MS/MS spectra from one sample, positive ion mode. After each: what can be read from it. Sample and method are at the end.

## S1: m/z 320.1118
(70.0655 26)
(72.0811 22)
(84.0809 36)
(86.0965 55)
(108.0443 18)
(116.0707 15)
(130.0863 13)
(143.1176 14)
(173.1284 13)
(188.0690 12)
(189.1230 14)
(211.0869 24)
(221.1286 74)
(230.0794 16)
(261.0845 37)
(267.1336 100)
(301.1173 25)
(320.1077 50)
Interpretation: C14H19NNaO6+; most likely C14H19NO6 as [M+Na]+. No structure assigned. Retention 40 s.

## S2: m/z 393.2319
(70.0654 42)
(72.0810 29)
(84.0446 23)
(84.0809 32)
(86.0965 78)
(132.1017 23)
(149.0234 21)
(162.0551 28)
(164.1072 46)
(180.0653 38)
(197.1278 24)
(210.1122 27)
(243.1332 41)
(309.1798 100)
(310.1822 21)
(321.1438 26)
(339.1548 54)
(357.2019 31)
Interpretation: By mass alone: 86.0965 C5H12N+, 84.0809 C5H10N+, 84.0446 C4H6NO+, 72.0810 C4H10N+, 70.0654 C4H8N+. Possible markers: 86.0965 (leucine or isoleucine immonium), 84.0809 (lysine or pipecolate immonium), 84.0446 (glutamate or glutamine fragment). Formula: undetermined. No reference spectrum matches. Retention 52 s.

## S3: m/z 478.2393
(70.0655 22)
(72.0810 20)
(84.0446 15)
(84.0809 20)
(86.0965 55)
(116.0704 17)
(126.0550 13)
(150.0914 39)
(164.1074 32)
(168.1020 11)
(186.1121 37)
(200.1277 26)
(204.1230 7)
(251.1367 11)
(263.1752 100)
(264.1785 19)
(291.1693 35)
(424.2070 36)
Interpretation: Neutral losses: 3 H2O to 424.2070. By mass alone: 164.1074 C10H14NO+, 116.0704 C5H10NO2+, 86.0965 C5H12N+, 84.0809 C5H10N+, 84.0446 C4H6NO+, 72.0810 C4H10N+, 70.0655 C4H8N+. Possible markers: 86.0965 (leucine or isoleucine immonium), 84.0809 (lysine or pipecolate immonium), 84.0446 (glutamate or glutamine fragment). Formula: undetermined. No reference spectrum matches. Retention 45 s.

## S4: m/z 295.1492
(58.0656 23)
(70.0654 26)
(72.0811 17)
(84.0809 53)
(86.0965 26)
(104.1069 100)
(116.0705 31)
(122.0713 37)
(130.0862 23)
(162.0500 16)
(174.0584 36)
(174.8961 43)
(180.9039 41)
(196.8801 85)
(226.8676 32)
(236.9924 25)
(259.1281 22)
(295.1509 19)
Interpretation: Tentative composition C11H23N2O7+. The call may need more than this one scan. (p = 0.64). Retention 15 s.
Annotated peaks: 295.1509 = C11H23N2O7+ (precursor); 259.1281 = C11H19N2O5+; 130.0862 = C6H12NO2+; 116.0705 = C5H10NO2+; 104.1069 = C5H14NO+; 86.0965 = C5H12N+; 84.0809 = C5H10N+; 72.0811 = C4H10N+; 70.0654 = C4H8N+; 58.0656 = C3H8N+

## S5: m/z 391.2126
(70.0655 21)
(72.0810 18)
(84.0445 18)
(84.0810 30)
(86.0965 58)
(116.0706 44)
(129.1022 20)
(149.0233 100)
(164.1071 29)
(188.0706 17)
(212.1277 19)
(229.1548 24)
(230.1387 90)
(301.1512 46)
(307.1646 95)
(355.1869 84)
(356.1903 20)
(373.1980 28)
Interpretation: By mass alone: 116.0706 C5H10NO2+, 86.0965 C5H12N+, 84.0810 C5H10N+, 84.0445 C4H6NO+, 72.0810 C4H10N+, 70.0655 C4H8N+. Possible markers: 86.0965 (leucine or isoleucine immonium), 84.0810 (lysine or pipecolate immonium), 84.0445 (glutamate or glutamine fragment). Formula: undetermined. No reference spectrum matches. Retention 60 s.

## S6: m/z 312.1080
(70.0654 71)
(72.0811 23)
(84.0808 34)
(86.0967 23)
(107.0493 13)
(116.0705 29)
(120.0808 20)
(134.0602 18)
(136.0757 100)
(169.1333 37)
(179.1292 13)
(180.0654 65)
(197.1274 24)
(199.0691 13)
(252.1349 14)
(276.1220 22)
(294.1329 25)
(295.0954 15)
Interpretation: Tentative composition C14H18NO7+. (p = 0.57). Retention 51 s.
Annotated peaks: 180.0654 = C9H10NO3+; 136.0757 = C8H10NO+; 134.0602 = C8H8NO+; 120.0808 = C8H10N+; 116.0705 = C5H10NO2+; 107.0493 = C7H7O+; 86.0967 = C5H12N+; 84.0808 = C5H10N+; 72.0811 = C4H10N+; 70.0654 = C4H8N+

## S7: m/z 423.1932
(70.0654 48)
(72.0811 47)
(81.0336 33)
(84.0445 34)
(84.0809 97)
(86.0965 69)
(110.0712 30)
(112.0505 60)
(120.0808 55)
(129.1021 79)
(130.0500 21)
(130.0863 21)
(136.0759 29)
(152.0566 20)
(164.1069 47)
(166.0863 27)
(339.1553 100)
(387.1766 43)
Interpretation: By mass alone: 130.0500 C5H8NO3+, 120.0808 C8H10N+, 86.0965 C5H12N+, 84.0809 C5H10N+, 84.0445 C4H6NO+, 72.0811 C4H10N+, 70.0654 C4H8N+. Possible markers: 120.0808 (phenylalanine immonium), 86.0965 (leucine or isoleucine immonium), 84.0809 (lysine or pipecolate immonium). Formula: undetermined. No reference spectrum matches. Retention 30 s.

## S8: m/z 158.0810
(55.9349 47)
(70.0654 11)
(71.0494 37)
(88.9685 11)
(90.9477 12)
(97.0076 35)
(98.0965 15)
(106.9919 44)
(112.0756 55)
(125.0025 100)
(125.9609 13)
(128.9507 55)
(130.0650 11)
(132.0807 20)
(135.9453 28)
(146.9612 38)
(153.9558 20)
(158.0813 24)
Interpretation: C7H12NO3+; most likely C7H11NO3 as [M+H]+. No structure assigned. Some main peaks are unassigned, so the spectrum may be mixed. Retention 56 s.

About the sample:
Organism or sample type: Mus musculus
Instrument: Q Exactive
Preparation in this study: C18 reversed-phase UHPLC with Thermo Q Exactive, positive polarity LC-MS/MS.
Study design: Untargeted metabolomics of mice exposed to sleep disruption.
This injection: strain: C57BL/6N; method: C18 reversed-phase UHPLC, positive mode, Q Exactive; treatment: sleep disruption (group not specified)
Project: ONR MouseStudy
Keywords: Sleep disruption
Accession: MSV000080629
